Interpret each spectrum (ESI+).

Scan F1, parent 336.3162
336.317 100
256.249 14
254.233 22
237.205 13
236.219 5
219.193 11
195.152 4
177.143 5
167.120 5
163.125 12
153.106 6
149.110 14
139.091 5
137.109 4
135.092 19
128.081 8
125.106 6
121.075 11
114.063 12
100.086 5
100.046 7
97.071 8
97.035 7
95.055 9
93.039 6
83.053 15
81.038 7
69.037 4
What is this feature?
Low-mass fragments fit 135.092 C8H11N2+, 121.075 C7H9N2+. Formula: undetermined. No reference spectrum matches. RT 5.2 min.

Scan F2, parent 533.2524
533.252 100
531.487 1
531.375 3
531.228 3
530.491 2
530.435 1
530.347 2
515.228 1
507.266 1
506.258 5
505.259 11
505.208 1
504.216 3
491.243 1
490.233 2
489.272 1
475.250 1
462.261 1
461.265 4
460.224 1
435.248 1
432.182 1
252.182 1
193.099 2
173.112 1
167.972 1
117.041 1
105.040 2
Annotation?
Tentative composition C30H38NaO7+. This scan alone may not settle the call. RT 5.2 min.

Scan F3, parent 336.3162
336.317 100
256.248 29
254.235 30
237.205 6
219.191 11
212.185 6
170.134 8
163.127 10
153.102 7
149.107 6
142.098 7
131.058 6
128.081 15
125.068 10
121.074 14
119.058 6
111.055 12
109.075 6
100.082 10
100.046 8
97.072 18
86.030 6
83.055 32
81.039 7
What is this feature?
Low-mass fragments fit 109.075 C6H9N2+. Formula: undetermined. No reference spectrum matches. RT 5.3 min.

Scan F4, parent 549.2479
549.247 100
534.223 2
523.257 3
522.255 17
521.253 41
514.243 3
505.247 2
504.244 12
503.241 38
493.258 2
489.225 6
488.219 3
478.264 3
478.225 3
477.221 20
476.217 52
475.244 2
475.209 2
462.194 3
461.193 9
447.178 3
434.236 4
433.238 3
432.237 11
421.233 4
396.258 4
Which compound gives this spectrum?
Neutral losses: CO to 521.253, CH2O2 to 503.241, C2H4O2 to 489.225. Formula: undetermined. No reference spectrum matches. RT 4.8 min.

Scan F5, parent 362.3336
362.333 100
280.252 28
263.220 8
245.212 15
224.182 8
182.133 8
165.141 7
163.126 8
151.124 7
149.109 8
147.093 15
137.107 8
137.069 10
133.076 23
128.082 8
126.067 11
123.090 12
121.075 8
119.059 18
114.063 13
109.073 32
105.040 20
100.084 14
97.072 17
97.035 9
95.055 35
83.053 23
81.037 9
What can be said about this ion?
Low-mass fragments fit 137.107 C8H13N2+, 133.076 C8H9N2+, 128.082 C5H10N3O+. Formula: undetermined. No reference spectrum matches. RT 5.2 min.

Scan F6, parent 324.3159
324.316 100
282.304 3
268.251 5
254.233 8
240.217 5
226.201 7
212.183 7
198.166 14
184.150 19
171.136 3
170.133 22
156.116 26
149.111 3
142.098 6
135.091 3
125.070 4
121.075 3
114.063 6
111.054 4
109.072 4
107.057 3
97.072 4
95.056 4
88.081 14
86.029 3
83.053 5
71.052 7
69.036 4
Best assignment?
Neutral losses: C2H2O to 282.304. Formula: undetermined. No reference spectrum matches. RT 5.1 min.

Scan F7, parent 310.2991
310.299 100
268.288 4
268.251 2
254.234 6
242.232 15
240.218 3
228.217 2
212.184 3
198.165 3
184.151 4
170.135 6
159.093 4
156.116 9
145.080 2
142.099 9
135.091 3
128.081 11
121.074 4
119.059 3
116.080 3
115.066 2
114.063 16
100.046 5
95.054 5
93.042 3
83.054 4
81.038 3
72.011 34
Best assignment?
Neutral losses: C2H2O to 268.288. Formula: undetermined. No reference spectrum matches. RT 5.2 min.

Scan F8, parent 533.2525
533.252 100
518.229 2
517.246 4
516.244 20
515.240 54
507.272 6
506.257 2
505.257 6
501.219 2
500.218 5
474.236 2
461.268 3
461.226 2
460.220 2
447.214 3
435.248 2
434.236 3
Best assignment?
Neutral losses: H2O to 515.240, CO to 505.257. Formula: undetermined. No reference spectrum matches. RT 4.8 min.

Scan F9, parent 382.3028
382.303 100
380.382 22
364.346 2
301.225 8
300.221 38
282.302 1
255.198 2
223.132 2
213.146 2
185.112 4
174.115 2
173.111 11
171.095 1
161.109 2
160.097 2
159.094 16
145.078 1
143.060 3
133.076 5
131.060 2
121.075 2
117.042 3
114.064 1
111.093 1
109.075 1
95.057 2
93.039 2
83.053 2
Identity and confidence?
Low-mass fragments fit 143.060 C9H7N2+, 133.076 C8H9N2+. Formula: undetermined. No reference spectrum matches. RT 4.6 min.

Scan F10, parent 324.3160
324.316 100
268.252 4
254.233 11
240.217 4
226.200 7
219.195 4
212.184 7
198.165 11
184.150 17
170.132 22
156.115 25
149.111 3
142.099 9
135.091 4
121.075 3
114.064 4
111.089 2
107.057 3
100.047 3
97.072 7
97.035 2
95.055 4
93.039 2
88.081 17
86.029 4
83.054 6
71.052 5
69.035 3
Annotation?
Formula: undetermined. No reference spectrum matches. RT 5.0 min.

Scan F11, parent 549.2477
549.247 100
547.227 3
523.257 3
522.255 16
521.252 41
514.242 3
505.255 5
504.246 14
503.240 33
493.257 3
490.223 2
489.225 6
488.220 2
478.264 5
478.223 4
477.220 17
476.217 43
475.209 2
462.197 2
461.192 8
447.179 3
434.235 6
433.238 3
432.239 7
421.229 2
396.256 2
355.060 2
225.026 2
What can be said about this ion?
Neutral losses: CO to 521.252, CH2O2 to 503.240, C2H4O2 to 489.225. Formula: undetermined. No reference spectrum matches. RT 4.9 min.

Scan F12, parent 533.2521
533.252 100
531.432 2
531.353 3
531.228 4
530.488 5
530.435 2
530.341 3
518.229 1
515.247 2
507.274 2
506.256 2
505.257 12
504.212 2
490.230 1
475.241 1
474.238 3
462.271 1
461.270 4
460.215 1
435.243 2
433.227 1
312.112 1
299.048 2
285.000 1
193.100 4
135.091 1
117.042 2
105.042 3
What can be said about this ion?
Tentative composition C30H38NaO7+. This scan alone may not settle the call. RT 5.2 min.

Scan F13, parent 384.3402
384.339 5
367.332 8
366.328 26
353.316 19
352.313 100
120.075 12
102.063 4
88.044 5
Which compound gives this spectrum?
Neutral losses: H2O to 366.328, CH4O to 352.313. Formula: undetermined. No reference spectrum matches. RT 5.0 min.

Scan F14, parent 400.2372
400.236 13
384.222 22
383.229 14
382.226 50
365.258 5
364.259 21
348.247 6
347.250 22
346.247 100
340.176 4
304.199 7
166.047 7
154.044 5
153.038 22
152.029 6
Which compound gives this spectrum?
Neutral losses: H2O to 382.226, HCl to 364.259. Formula: undetermined. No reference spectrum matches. RT 4.8 min.

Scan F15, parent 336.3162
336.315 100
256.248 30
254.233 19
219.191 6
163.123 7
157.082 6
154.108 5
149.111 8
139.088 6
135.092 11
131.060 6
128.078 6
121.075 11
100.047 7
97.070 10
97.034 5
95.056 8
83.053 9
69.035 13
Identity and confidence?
Low-mass fragments fit 131.060 C8H7N2+. Formula: undetermined. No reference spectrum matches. RT 5.2 min.

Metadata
Sample origin: Moorena bouillonii
Mass spectrometer: impact HD
Shrimp association: shrimp
Setting: Guam
Extract: dichloromethane-methanol (2:1)
Latitude and longitude as deposited: 13.44 N, 144.64 E
Material: cyanobacterial biomass
Project: Moorena bouillonii extracts
Tags: Cyanobacterium, Moorena bouillonii
